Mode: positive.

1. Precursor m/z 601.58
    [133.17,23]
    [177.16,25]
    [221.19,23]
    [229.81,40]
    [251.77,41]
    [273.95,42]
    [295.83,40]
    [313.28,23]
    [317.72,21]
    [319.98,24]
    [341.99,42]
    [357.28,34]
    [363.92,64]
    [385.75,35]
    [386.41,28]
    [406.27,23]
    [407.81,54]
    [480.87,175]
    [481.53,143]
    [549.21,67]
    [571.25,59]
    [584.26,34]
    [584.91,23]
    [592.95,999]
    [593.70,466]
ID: Reads as inorganic or metal-containing ion. Confidence 0.65. Eluted at 45.6 min.

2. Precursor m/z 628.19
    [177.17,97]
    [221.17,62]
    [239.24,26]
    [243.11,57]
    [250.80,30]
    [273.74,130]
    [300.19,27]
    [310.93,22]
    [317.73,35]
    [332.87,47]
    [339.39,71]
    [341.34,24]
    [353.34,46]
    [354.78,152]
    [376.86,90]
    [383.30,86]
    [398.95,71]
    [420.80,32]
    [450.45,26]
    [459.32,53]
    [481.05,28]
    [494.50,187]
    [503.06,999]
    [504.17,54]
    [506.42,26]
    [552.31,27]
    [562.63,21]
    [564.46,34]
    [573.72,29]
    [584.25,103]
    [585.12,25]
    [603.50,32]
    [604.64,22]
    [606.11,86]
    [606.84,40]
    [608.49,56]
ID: Ion formula probably C27H34NO16+. Confidence 0.85. Eluted at 46.6 min.
Ranked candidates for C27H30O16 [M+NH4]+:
- 30% RUTIN, CC1OC(OCC2OC(Oc3c(-c4ccc(O)c(O)c4)oc4cc(O)cc(O)c4c3=O)C(O)C(O)C2O)C(O)C(O)C1O
- 70% not listed

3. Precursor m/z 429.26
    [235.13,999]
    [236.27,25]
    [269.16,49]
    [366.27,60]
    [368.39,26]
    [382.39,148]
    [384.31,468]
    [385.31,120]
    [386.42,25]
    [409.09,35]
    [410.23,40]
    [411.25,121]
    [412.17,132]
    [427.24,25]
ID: Ion formula probably C26H37O5+. Confidence 0.51. Eluted at 49.0 min.

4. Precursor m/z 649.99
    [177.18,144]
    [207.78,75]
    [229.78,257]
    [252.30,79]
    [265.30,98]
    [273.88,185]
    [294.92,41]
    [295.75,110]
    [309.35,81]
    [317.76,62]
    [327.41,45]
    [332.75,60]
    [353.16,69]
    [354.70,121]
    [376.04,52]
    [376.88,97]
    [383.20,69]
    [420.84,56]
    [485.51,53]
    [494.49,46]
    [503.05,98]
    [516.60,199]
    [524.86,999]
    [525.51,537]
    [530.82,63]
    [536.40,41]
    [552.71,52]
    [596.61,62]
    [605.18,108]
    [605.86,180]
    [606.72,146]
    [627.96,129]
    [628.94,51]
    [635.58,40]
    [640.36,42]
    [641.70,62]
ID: Reads as inorganic or metal-containing ion. Confidence 0.65. Eluted at 49.1 min.

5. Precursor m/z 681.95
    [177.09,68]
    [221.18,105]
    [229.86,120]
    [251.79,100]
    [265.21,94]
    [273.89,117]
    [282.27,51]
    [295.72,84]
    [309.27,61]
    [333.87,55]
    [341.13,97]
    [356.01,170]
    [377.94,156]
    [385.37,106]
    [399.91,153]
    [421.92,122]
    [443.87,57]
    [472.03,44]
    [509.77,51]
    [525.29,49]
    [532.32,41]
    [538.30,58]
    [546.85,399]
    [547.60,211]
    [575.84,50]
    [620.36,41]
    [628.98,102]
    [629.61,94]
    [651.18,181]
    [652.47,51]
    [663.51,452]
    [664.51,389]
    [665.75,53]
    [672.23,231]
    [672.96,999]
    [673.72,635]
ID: Reads as inorganic or metal-containing ion. Confidence 0.65. Eluted at 49.8 min.

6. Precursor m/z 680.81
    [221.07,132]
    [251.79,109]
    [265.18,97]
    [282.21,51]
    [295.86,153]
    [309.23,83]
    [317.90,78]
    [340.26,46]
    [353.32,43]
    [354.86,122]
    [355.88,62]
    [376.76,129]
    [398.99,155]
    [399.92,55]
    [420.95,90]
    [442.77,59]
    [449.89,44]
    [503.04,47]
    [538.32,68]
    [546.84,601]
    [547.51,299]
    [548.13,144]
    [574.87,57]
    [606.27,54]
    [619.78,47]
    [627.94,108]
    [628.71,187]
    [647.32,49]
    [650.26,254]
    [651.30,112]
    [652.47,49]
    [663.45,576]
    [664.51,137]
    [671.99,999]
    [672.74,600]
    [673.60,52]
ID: Reads as inorganic or metal-containing ion. Confidence 0.65. Eluted at 50.3 min.

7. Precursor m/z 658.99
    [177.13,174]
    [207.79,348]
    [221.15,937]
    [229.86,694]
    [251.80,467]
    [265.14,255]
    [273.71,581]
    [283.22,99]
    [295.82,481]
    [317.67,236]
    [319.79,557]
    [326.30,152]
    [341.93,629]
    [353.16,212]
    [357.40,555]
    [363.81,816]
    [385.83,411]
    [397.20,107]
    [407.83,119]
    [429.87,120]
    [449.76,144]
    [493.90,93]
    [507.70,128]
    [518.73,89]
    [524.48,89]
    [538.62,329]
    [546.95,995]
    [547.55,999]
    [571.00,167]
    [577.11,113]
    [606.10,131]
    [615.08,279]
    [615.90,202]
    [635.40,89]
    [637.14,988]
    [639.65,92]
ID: Reads as inorganic or metal-containing ion. Confidence 0.65. Eluted at 50.8 min.

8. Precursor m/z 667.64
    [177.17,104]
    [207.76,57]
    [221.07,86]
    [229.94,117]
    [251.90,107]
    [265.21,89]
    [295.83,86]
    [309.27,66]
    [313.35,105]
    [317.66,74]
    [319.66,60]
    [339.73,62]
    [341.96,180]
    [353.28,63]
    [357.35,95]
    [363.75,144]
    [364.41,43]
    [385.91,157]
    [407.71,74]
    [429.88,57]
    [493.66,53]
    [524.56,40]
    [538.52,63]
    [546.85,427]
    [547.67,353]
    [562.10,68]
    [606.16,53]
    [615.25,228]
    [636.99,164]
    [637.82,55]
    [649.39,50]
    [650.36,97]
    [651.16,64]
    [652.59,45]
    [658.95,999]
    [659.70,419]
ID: Reads as inorganic or metal-containing ion. Confidence 0.65. Eluted at 51.0 min.

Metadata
Source: Halococcoides cellulosivorans
Mass spectrometer: LTQ XL
Sample: material: archaeal biomass lipid extract; setting: hypersaline lake isolate
Data set: Lipidome of archaea From Hypersaline Lakes2
Tags: amylolytic natronoarchaea, sulfur-respiring haloarchaea, hypersaline lakes, lipids, archaea
